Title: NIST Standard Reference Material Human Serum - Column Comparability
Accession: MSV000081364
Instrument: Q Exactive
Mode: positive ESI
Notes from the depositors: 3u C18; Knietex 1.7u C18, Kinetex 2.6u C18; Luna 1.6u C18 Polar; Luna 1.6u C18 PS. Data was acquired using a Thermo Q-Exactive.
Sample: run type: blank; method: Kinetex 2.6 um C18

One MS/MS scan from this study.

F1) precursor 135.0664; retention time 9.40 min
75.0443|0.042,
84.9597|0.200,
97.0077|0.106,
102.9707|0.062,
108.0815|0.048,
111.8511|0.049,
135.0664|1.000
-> Ion formula probably C6H7N4+.
